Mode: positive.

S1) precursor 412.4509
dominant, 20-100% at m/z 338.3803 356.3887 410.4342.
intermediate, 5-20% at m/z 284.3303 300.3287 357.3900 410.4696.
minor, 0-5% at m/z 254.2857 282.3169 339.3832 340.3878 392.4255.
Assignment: Mass differences fit C4H8 to 356.3887. Ion formula probably C27H58NO+. Retention time: 10.7 min.

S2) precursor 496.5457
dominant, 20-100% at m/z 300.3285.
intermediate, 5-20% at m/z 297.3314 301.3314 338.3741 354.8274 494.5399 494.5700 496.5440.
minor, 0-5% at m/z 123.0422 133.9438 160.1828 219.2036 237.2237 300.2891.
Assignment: Composition C33H70NO+; not identified further. This scan alone may not settle the call. Retention time: 11.1 min.

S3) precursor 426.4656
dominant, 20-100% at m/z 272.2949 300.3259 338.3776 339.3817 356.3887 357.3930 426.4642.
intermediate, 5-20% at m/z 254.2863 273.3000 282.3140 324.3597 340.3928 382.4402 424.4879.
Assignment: Ion formula probably C28H60NO+. Retention time: 11.9 min.

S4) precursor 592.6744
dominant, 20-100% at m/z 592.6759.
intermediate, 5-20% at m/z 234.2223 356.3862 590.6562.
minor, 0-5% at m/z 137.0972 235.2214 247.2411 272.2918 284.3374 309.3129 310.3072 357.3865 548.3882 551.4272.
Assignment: Ion formula probably C41H86N+. Retention time: 10.5 min.

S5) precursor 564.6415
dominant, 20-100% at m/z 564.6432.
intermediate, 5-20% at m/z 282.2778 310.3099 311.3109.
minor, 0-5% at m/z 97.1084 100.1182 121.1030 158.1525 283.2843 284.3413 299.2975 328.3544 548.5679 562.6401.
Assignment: Ion formula probably C39H82N+. This scan alone may not settle the call. Retention time: 11.6 min.

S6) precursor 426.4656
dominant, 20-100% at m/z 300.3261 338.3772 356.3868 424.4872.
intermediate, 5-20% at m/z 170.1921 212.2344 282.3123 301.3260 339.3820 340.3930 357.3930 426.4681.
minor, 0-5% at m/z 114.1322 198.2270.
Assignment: Ion formula probably C28H60NO+. This scan alone may not settle the call. Retention time: 11.6 min.

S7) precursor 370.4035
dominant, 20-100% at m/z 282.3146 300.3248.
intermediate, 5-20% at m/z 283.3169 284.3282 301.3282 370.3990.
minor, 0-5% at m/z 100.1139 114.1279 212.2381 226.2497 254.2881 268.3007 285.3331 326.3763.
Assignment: Ion formula probably C24H52NO+. This scan alone may not settle the call. Retention time: 11.3 min.

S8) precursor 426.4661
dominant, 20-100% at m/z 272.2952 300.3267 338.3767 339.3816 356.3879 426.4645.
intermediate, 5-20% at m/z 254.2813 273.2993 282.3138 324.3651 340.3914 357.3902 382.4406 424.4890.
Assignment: Ion formula probably C28H60NO+. Retention time: 11.9 min.

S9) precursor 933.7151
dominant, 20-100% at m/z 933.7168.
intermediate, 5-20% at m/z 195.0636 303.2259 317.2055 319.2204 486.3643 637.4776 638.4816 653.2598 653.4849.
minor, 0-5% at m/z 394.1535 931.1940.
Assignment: Ion formula probably C57H98NaO8+. This scan alone may not settle the call. Retention time: 11.9 min.

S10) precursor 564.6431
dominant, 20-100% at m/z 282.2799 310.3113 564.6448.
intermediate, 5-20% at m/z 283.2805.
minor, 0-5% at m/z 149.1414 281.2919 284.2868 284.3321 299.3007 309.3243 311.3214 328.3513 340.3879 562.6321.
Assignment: Ion formula probably C39H82N+. This scan alone may not settle the call. Retention time: 11.5 min.

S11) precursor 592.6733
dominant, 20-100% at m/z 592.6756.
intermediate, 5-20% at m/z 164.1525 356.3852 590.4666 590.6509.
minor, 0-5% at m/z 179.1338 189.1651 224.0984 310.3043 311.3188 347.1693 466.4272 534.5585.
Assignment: Ion formula probably C41H86N+. This scan alone may not settle the call. Retention time: 11.0 min.

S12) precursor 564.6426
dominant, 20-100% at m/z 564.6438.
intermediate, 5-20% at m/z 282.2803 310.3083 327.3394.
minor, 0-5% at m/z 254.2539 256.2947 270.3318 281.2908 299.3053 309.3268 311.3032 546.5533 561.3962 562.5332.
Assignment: Ion formula probably C39H82N+. This scan alone may not settle the call. Retention time: 11.6 min.

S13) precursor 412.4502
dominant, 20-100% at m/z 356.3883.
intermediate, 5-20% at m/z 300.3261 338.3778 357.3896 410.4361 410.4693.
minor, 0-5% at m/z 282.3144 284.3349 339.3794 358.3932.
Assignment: Mass differences fit C4H8 to 356.3883. Ion formula probably C27H58NO+. This scan alone may not settle the call. Retention time: 10.7 min.

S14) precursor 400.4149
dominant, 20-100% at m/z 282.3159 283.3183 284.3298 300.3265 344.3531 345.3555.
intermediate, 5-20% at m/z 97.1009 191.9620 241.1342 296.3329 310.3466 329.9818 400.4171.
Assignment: Mass differences fit C4H8 to 344.3531. Ion formula probably C25H54NO2+. This scan alone may not settle the call. Retention time: 10.4 min.

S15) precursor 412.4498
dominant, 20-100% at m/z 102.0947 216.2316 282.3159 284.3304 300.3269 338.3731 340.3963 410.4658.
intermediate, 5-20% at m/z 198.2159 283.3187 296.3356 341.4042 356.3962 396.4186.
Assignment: Ion formula probably C27H58NO+. This scan alone may not settle the call. Retention time: 10.5 min.

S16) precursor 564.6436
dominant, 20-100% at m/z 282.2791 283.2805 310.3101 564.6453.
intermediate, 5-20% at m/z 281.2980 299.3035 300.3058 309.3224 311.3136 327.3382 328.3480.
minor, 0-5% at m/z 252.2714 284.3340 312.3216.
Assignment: Ion formula probably C39H82N+. This scan alone may not settle the call. Much of the strong signal is not assigned to this ion. Retention time: 11.4 min.

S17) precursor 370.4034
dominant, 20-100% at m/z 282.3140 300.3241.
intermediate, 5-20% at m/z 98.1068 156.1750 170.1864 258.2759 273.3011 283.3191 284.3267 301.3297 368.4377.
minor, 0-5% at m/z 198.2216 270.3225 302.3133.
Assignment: Ion formula probably C24H52NO+. This scan alone may not settle the call. Retention time: 11.3 min.

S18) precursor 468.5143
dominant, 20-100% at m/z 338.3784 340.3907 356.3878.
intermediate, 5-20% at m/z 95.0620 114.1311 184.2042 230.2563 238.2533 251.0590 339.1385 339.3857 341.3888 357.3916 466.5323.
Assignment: Composition C31H66NO+; not identified further. This scan alone may not settle the call. Retention time: 10.4 min.

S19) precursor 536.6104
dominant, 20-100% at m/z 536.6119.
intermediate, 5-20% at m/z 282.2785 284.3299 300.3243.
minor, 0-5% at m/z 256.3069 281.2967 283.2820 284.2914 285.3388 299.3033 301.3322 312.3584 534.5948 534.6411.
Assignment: Ion formula probably C37H78N+. Retention time: 10.5 min.

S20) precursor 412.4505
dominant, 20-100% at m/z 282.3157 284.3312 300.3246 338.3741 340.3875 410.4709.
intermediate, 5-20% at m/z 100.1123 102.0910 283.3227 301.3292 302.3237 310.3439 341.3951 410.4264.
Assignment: Ion formula probably C27H58NO+. This scan alone may not settle the call. Retention time: 10.5 min.

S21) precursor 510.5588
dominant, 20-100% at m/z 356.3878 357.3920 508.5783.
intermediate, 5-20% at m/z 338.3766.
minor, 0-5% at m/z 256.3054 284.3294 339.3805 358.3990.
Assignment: Ion formula probably C34H72NO+. This scan alone may not settle the call. Retention time: 11.9 min.

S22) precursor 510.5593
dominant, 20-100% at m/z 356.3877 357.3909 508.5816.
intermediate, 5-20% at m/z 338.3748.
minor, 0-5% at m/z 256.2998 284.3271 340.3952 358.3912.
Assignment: Ion formula probably C34H72NO+. This scan alone may not settle the call. Retention time: 11.8 min.

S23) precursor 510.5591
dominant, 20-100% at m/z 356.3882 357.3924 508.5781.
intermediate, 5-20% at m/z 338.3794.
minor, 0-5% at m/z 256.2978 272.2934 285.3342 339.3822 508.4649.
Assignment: Ion formula probably C34H72NO+. This scan alone may not settle the call. Retention time: 11.9 min.

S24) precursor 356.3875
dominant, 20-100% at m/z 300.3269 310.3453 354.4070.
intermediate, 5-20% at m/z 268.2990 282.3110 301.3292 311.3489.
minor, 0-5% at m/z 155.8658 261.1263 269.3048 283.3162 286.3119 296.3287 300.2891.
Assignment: Mass differences fit C4H8 to 300.3269. Ion formula probably C23H50NO+. May be an in-source fragment. Retention time: 10.9 min.

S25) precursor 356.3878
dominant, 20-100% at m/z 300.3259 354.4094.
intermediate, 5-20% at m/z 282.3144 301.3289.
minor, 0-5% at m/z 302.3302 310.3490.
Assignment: Mass differences fit C4H8 to 300.3259. Ion formula probably C23H50NO+. May be an in-source fragment. Retention time: 10.9 min.

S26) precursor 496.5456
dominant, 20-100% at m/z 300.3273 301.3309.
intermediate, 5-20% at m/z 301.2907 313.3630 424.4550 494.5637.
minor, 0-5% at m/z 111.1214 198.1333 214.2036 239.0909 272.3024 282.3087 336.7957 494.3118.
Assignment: Composition C33H70NO+; not identified further. This scan alone may not settle the call. Retention time: 11.2 min.

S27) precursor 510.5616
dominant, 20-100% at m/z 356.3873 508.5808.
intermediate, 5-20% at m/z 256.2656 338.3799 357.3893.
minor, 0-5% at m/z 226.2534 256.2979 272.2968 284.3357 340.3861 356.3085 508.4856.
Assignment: Ion formula probably C34H72NO+. This scan alone may not settle the call. Retention time: 11.7 min.

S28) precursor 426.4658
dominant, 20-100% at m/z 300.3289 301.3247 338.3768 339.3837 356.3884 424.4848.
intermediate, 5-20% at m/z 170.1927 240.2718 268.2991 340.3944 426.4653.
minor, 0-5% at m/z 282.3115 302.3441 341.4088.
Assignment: Ion formula probably C28H60NO+. This scan alone may not settle the call. Retention time: 11.5 min.

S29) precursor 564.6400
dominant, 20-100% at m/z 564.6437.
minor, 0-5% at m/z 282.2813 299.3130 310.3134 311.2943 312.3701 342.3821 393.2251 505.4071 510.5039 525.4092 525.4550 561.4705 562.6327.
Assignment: Ion formula probably C39H82N+. This scan alone may not settle the call. Retention time: 10.5 min.

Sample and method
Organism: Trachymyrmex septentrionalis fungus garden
MS platform: maXis
Extract: dichloromethane:methanol 2:1
Method: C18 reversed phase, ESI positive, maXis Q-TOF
Material: fungus garden
Study: 3D Trachymyrmex septentrionalis fungus garden deconstruction
MassIVE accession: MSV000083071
